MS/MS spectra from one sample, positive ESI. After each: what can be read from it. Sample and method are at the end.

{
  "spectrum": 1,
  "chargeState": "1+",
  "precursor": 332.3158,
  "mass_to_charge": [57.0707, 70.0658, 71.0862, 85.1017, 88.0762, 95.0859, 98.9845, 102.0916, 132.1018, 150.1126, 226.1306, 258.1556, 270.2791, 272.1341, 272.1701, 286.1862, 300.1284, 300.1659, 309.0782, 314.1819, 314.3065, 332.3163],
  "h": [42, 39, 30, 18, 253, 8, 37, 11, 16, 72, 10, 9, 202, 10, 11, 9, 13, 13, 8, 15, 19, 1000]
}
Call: Likely formula C19H41NO3 ([M+H]+, ion C19H42NO3+). Retention time: 539 s.
Fragment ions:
- 57.0707: C4H9+
- 70.0658: C4H8N+
- 71.0862: C5H11+
- 85.1017: C6H13+
- 88.0762: C4H10NO+
- 102.0916: C5H12NO+
- 132.1018: C6H14NO2+
- 150.1126: C6H16NO3+
- 270.2791: C17H36NO+
- 314.3065: C19H40NO2+
- 332.3163: precursor
Ranked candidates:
- CCCCCCCCCCCCCN(CCO)CCOCCO as [M+H]+ (in silico) (16%)
- tris(2-hydroxyethyl)-tridecylazanium, CCCCCCCCCCCCC[N+](CCO)(CCO)CCO as [M]+ (5%)
- other (79%)

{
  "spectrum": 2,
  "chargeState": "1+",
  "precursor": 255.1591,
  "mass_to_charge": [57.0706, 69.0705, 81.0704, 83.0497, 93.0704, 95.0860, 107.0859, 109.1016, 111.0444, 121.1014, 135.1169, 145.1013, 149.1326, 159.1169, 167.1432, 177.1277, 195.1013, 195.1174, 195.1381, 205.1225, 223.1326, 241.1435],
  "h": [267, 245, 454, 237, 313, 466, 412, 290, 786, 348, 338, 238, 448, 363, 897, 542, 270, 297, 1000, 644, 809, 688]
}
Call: Likely formula C14H22O4 ([M+H]+, ion C14H23O4+). Retention time: 570 s.
Fragment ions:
- 57.0706: C4H9+
- 69.0705: C5H9+
- 81.0704: C6H9+
- 83.0497: C5H7O+
- 93.0704: C7H9+
- 95.0860: C7H11+
- 107.0859: C8H11+
- 109.1016: C8H13+
- 111.0444: C6H7O2+
- 121.1014: C9H13+
- 135.1169: C10H15+
- 145.1013: C11H13+
- 149.1326: C11H17+
- 159.1169: C12H15+
- 167.1432: C11H19O+
- 177.1277: C12H17O+
- 195.1013: C11H15O3+
- 195.1381: C12H19O2+
- 205.1225: C13H17O2+
- 241.1435: C13H21O4+

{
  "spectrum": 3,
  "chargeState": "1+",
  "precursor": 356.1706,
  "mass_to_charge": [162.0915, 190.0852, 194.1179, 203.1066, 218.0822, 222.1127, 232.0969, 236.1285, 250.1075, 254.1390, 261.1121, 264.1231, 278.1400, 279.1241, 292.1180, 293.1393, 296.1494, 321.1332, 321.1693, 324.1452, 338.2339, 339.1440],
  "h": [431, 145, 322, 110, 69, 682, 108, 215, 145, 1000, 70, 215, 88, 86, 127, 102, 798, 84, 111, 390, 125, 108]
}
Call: Likely formula C17H25NO7 ([M+H]+, ion C17H26NO7+). Retention time: 374 s.
Fragment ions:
- 162.0915: C10H12NO+
- 194.1179: C11H16NO2+
- 203.1066: C13H15O2+
- 222.1127: C12H16NO3+
- 236.1285: C13H18NO3+
- 250.1075: C13H16NO4+
- 254.1390: C13H20NO4+
- 261.1121: C15H17O4+
- 264.1231: C14H18NO4+
- 278.1400: C15H20NO4+
- 279.1241: C15H19O5+
- 292.1180: C15H18NO5+
- 293.1393: C16H21O5+
- 296.1494: C15H22NO5+
- 324.1452: C16H22NO6+
- 339.1440: C17H23O7+

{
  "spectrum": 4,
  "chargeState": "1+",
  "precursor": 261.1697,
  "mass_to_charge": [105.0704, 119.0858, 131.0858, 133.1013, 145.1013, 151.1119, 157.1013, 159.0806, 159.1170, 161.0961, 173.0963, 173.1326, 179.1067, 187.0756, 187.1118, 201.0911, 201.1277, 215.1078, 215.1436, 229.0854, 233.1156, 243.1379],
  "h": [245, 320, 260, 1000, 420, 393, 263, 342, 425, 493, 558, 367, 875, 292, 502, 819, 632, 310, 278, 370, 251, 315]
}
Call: Best ion formula, uncertain: C13H25O5+. The call may need more than this one scan. Retention time: 473 s.
Fragment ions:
- 105.0704: C8H9+
- 119.0858: C9H11+
- 131.0858: C10H11+
- 133.1013: C10H13+
- 145.1013: C11H13+
- 151.1119: C10H15O+
- 157.1013: C12H13+
- 159.0806: C11H11O+
- 159.1170: C12H15+
- 161.0961: C11H13O+
- 173.0963: C12H13O+
- 179.1067: C11H15O2+

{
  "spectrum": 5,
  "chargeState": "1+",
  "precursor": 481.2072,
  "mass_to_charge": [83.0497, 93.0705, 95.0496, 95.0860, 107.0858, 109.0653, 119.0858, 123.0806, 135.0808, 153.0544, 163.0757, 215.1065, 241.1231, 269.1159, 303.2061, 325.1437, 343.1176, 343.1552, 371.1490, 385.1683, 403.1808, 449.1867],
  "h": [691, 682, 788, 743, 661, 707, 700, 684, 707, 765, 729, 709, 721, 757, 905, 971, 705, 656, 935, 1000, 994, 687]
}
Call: Best ion formula, uncertain: C24H33O10+. This ion alone may not settle the call. Retention time: 434 s.
Fragment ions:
- 83.0497: C5H7O+
- 93.0705: C7H9+
- 95.0496: C6H7O+
- 95.0860: C7H11+
- 107.0858: C8H11+
- 109.0653: C7H9O+
- 119.0858: C9H11+
- 123.0806: C8H11O+
- 135.0808: C9H11O+
- 153.0544: C8H9O3+
- 163.0757: C10H11O2+
- 215.1065: C14H15O2+
- 241.1231: C16H17O2+
- 343.1552: C20H23O5+

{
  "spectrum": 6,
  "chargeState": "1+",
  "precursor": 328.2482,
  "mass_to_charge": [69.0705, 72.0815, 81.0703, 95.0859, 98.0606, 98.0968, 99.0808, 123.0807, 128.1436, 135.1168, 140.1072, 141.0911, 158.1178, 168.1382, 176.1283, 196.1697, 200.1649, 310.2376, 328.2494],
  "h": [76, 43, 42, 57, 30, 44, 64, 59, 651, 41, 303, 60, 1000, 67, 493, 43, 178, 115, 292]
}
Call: Tentatively CC(C)CC1NC(=O)CCCCCCCC(C)OC(=O)CC1O or a related isomer (C18H33NO4, [M+H]+). Retention time: 526 s.
Fragment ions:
- 69.0705: C5H9+
- 72.0815: C4H10N+
- 81.0703: C6H9+
- 95.0859: C7H11+
- 98.0968: C6H12N+
- 99.0808: C6H11O+
- 123.0807: C8H11O+
- 128.1436: C8H18N+
- 135.1168: C10H15+
- 140.1072: C8H14NO+
- 141.0911: C8H13O2+
- 158.1178: C8H16NO2+
- 168.1382: C10H18NO+
- 176.1283: C8H18NO3+
- 196.1697: C12H22NO+
- 200.1649: C11H22NO2+
- 328.2494: precursor

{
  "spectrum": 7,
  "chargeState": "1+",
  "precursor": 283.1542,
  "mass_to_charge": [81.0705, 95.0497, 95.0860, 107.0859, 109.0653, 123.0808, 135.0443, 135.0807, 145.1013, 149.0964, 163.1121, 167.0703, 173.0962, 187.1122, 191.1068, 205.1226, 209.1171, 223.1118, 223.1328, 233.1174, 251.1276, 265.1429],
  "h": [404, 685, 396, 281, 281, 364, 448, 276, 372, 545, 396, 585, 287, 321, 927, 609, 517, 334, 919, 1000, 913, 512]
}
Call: Likely formula C15H22O5 ([M+H]+, ion C15H23O5+). Retention time: 494 s.
Fragment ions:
- 81.0705: C6H9+
- 95.0497: C6H7O+
- 95.0860: C7H11+
- 107.0859: C8H11+
- 109.0653: C7H9O+
- 123.0808: C8H11O+
- 135.0443: C8H7O2+
- 135.0807: C9H11O+
- 145.1013: C11H13+
- 149.0964: C10H13O+
- 163.1121: C11H15O+
- 167.0703: C9H11O3+
- 173.0962: C12H13O+
- 187.1122: C13H15O+
- 191.1068: C12H15O2+
- 205.1226: C13H17O2+
- 209.1171: C12H17O3+
- 223.1328: C13H19O3+
- 233.1174: C14H17O3+

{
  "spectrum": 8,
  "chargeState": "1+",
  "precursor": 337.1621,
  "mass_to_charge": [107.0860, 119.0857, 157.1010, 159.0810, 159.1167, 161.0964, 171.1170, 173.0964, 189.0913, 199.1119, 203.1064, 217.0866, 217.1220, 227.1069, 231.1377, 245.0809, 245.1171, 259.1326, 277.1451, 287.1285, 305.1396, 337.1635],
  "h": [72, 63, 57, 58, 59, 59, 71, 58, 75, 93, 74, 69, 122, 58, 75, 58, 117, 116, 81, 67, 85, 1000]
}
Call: Likely formula C16H26O6 ([M+Na]+, ion C16H26NaO6+). This ion alone may not settle the call. Retention time: 496 s.
Fragment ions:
- 107.0860: C8H11+
- 119.0857: C9H11+
- 157.1010: C12H13+
- 159.0810: C11H11O+
- 159.1167: C12H15+
- 161.0964: C11H13O+
- 171.1170: C13H15+
- 173.0964: C12H13O+
- 199.1119: C14H15O+
- 203.1064: C13H15O2+
- 217.0866: C13H13O3+
- 227.1069: C15H15O2+
- 245.1171: C15H17O3+
- 277.1451: C16H21O4+
- 337.1635: precursor

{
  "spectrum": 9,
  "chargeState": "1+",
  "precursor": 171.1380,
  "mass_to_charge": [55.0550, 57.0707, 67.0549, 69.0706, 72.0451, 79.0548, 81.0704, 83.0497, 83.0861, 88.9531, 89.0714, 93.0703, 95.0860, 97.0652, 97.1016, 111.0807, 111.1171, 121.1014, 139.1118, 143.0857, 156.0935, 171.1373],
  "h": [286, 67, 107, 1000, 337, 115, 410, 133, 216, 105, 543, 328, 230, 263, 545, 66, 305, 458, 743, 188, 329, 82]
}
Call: A weak lead: FA 9:1 methyl ester, C10H18O2, [M+H]+. Retention time: 576 s.
Fragment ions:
- 55.0550: C4H7+
- 57.0707: C4H9+
- 67.0549: C5H7+
- 69.0706: C5H9+
- 79.0548: C6H7+
- 81.0704: C6H9+
- 83.0497: C5H7O+
- 83.0861: C6H11+
- 93.0703: C7H9+
- 95.0860: C7H11+
- 97.0652: C6H9O+
- 97.1016: C7H13+
- 111.0807: C7H11O+
- 111.1171: C8H15+
- 121.1014: C9H13+
- 139.1118: C9H15O+
- 171.1373: precursor

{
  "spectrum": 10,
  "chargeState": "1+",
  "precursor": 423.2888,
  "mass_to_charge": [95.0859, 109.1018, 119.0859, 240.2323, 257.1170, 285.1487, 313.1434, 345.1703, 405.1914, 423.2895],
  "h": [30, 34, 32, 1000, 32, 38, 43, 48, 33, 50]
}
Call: Tentatively CCCCCCCCCCCC(=O)NCCC[N+](C)(C)CC(O)CS(=O)(=O)[O-] or a related isomer (C20H42N2O5S, [M+H]+). Likely class: Fatty Acyls. Retention time: 499 s.
Fragment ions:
- 240.2323: C15H30NO+
- 423.2895: precursor
Ranked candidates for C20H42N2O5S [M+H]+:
- CCCCCCCCCCCC(=O)NCCC[N+](C)(C)CC(O)CS(=O)(=O)[O-] (57%)
- other (43%)

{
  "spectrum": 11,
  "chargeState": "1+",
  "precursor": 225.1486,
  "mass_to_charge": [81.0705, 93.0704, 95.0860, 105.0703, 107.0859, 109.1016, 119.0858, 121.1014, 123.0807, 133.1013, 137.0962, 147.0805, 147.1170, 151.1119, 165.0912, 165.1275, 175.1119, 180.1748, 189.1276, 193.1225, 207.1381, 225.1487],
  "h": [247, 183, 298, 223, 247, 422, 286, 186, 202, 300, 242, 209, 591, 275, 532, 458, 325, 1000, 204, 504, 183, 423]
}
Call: Likely formula C13H20O3 ([M+H]+, ion C13H21O3+). Retention time: 486 s.
Fragment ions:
- 81.0705: C6H9+
- 93.0704: C7H9+
- 95.0860: C7H11+
- 105.0703: C8H9+
- 107.0859: C8H11+
- 109.1016: C8H13+
- 119.0858: C9H11+
- 121.1014: C9H13+
- 123.0807: C8H11O+
- 133.1013: C10H13+
- 137.0962: C9H13O+
- 147.0805: C10H11O+
- 147.1170: C11H15+
- 151.1119: C10H15O+
- 165.0912: C10H13O2+
- 165.1275: C11H17O+
- 175.1119: C12H15O+
- 189.1276: C13H17O+
- 193.1225: C12H17O2+
- 207.1381: C13H19O2+
- 225.1487: precursor

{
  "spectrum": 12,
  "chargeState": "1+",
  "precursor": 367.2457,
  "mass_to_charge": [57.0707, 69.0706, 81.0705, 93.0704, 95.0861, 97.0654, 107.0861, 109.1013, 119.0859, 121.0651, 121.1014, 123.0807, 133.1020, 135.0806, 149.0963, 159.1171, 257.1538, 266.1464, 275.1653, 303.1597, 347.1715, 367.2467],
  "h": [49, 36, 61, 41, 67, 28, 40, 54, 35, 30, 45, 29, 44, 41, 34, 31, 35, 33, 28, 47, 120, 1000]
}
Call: Likely formula C19H36O5 ([M+Na]+, ion C19H36NaO5+). This ion alone may not settle the call. Retention time: 599 s.
Fragment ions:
- 57.0707: C4H9+
- 69.0706: C5H9+
- 81.0705: C6H9+
- 93.0704: C7H9+
- 95.0861: C7H11+
- 97.0654: C6H9O+
- 107.0861: C8H11+
- 109.1013: C8H13+
- 119.0859: C9H11+
- 121.0651: C8H9O+
- 121.1014: C9H13+
- 123.0807: C8H11O+
- 133.1020: C10H13+
- 135.0806: C9H11O+
- 149.0963: C10H13O+
- 159.1171: C12H15+
- 367.2467: precursor

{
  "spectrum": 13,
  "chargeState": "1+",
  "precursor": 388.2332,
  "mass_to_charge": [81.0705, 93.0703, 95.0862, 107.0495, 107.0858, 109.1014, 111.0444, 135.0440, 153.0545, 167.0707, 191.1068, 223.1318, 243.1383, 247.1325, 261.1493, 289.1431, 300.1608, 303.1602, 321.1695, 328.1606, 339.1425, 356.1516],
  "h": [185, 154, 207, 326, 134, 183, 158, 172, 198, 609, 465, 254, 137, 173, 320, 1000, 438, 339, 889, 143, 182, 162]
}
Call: The ion is C19H34NO7+. Retention time: 505 s.
Fragment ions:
- 81.0705: C6H9+
- 93.0703: C7H9+
- 95.0862: C7H11+
- 107.0495: C7H7O+
- 107.0858: C8H11+
- 109.1014: C8H13+
- 111.0444: C6H7O2+
- 135.0440: C8H7O2+
- 153.0545: C8H9O3+
- 167.0707: C9H11O3+
- 191.1068: C12H15O2+
- 243.1383: C16H19O2+
- 261.1493: C16H21O3+
- 300.1608: C18H22NO3+
- 303.1602: C18H23O4+

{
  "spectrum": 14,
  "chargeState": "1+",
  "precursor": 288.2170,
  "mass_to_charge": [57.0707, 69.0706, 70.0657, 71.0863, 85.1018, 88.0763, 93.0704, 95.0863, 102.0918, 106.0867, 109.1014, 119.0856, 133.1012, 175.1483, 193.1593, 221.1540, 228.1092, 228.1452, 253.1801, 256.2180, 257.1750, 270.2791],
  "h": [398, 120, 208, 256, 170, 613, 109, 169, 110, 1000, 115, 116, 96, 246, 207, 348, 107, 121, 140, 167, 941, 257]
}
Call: Best ion formula, uncertain: C15H30NO4+. This ion alone may not settle the call. Retention time: 589 s.
Fragment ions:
- 57.0707: C4H9+
- 69.0706: C5H9+
- 71.0863: C5H11+
- 85.1018: C6H13+
- 93.0704: C7H9+
- 95.0863: C7H11+
- 109.1014: C8H13+
- 119.0856: C9H11+
- 133.1012: C10H13+
- 175.1483: C13H19+
- 193.1593: C13H21O+
- 221.1540: C14H21O2+
- 253.1801: C15H25O3+
- 257.1750: C14H25O4+

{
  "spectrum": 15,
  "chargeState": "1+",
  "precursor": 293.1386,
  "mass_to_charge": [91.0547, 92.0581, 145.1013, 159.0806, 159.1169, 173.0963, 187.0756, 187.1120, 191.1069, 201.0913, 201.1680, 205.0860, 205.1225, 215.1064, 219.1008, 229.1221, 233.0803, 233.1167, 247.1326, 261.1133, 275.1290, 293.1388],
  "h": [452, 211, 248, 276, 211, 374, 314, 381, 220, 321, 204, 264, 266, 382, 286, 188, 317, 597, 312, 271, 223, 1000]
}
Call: The ion is C16H21O5+. Retention time: 374 s.
Fragment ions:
- 91.0547: C7H7+
- 145.1013: C11H13+
- 159.0806: C11H11O+
- 159.1169: C12H15+
- 173.0963: C12H13O+
- 187.0756: C12H11O2+
- 187.1120: C13H15O+
- 191.1069: C12H15O2+
- 201.0913: C13H13O2+
- 205.0860: C12H13O3+
- 205.1225: C13H17O2+
- 215.1064: C14H15O2+
- 229.1221: C15H17O2+
- 261.1133: C15H17O4+
- 275.1290: C16H19O4+
- 293.1388: precursor

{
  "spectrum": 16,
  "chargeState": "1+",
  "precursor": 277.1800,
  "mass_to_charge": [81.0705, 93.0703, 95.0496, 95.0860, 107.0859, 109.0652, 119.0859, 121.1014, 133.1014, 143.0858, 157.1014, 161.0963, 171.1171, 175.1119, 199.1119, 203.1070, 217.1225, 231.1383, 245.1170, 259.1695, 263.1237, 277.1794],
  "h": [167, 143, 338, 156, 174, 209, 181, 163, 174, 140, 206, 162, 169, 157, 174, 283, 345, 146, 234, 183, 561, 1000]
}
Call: The ion is C17H25O3+. Retention time: 552 s.
Fragment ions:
- 81.0705: C6H9+
- 93.0703: C7H9+
- 95.0496: C6H7O+
- 95.0860: C7H11+
- 107.0859: C8H11+
- 109.0652: C7H9O+
- 119.0859: C9H11+
- 121.1014: C9H13+
- 133.1014: C10H13+
- 143.0858: C11H11+
- 157.1014: C12H13+
- 161.0963: C11H13O+
- 171.1171: C13H15+
- 175.1119: C12H15O+
- 199.1119: C14H15O+
- 203.1070: C13H15O2+
- 217.1225: C14H17O2+
- 231.1383: C15H19O2+
- 259.1695: C17H23O2+
- 277.1794: precursor

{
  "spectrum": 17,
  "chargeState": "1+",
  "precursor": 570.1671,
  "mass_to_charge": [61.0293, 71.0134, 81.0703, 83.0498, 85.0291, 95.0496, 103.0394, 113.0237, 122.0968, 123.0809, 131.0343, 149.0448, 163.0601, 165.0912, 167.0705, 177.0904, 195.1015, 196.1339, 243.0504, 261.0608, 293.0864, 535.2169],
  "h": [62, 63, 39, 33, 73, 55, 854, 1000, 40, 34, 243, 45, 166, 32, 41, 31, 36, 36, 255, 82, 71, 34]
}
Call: Likely formula C21H28O17 ([M+NH4]+, ion C21H32NO17+). Likely class: Carboxylic acids and derivatives. Retention time: 413 s.
Fragment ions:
- 61.0293: C2H5O2+
- 71.0134: C3H3O2+
- 85.0291: C4H5O2+
- 95.0496: C6H7O+
- 103.0394: C4H7O3+
- 113.0237: C5H5O3+
- 131.0343: C5H7O4+
- 149.0448: C5H9O5+
- 163.0601: C6H11O5+
- 167.0705: C9H11O3+
- 243.0504: C10H11O7+
- 261.0608: C10H13O8+

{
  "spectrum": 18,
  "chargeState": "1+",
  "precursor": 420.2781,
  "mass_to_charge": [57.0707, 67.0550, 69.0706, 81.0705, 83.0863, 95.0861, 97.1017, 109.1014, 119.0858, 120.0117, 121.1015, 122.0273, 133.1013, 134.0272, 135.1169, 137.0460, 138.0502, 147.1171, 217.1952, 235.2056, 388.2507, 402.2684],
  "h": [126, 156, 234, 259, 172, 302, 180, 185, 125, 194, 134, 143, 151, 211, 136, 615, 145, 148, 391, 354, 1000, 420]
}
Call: Likely formula C21H41NO5S ([M+H]+, ion C21H42NO5S+). Likely class: Carboxylic acids and derivatives. Retention time: 546 s.
Fragment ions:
- 57.0707: C4H9+
- 67.0550: C5H7+
- 69.0706: C5H9+
- 81.0705: C6H9+
- 83.0863: C6H11+
- 95.0861: C7H11+
- 97.1017: C7H13+
- 109.1014: C8H13+
- 119.0858: C9H11+
- 120.0117: C3H6NO2S+
- 121.1015: C9H13+
- 122.0273: C3H8NO2S+
- 133.1013: C10H13+
- 134.0272: C4H8NO2S+
- 135.1169: C10H15+
- 147.1171: C11H15+
- 217.1952: C16H25+
- 235.2056: C16H27O+
- 402.2684: C21H40NO4S+

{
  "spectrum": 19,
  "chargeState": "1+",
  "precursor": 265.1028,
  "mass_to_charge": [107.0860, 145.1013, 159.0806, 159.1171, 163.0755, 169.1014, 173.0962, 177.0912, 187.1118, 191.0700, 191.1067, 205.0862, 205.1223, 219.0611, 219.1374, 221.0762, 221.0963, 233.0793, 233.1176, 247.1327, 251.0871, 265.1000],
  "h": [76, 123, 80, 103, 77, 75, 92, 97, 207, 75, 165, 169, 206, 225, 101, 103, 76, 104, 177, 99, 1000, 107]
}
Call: Neutral losses: C2H6O to 219.0611. Small ions: 169.1014 C13H13+, 159.1171 C12H15+, 107.0860 C8H11+. No confident formula. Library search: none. Retention time: 483 s.

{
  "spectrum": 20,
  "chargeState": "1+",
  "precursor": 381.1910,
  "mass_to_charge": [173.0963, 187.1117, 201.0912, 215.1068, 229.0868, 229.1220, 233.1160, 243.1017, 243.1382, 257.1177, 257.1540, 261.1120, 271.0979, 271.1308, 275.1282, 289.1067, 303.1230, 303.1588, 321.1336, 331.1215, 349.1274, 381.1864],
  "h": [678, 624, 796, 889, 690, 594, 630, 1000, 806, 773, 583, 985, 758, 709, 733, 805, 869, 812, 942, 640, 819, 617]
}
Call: Likely formula C20H28O7 ([M+H]+, ion C20H29O7+). Retention time: 433 s.
Fragment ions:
- 173.0963: C12H13O+
- 187.1117: C13H15O+
- 201.0912: C13H13O2+
- 215.1068: C14H15O2+
- 243.1382: C16H19O2+
- 257.1540: C17H21O2+
- 275.1282: C16H19O4+
- 303.1230: C17H19O5+
- 321.1336: C17H21O6+

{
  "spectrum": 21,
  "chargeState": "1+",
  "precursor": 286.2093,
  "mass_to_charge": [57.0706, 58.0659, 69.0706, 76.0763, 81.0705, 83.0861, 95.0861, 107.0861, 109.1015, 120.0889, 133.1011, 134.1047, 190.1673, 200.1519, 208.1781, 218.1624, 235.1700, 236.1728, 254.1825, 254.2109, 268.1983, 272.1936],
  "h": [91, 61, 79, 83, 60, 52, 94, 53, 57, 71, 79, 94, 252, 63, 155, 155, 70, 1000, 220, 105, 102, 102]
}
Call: Neutral losses: H2O to 268.1983. Small ions: 83.0861 C6H11+, 81.0705 C6H9+, 76.0763 C3H10NO+. No confident formula. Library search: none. Retention time: 600 s.

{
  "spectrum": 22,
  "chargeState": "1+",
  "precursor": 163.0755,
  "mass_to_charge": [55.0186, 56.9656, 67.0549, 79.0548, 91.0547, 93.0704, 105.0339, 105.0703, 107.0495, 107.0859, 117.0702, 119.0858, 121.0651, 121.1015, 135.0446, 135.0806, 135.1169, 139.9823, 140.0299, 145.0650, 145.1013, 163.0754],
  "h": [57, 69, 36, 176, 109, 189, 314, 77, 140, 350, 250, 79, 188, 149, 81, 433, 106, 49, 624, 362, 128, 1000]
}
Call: The ion is C10H11O2+. Retention time: 427 s.
Fragment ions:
- 55.0186: C3H3O+
- 67.0549: C5H7+
- 79.0548: C6H7+
- 91.0547: C7H7+
- 93.0704: C7H9+
- 105.0339: C7H5O+
- 105.0703: C8H9+
- 107.0495: C7H7O+
- 107.0859: C8H11+
- 117.0702: C9H9+
- 119.0858: C9H11+
- 121.0651: C8H9O+
- 135.0446: C8H7O2+
- 135.0806: C9H11O+
- 145.0650: C10H9O+
- 163.0754: precursor

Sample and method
Source given for the study: dissolved organic matter
Acquired on: Q Exactive Plus
Preparation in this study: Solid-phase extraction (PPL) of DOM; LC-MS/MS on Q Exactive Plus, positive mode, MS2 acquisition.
Material: dissolved organic matter, PPL extract
Data set: NIOZ data for DOM interlaboratory study
Keywords: NIOZ DOM interlaboratory study data
Repository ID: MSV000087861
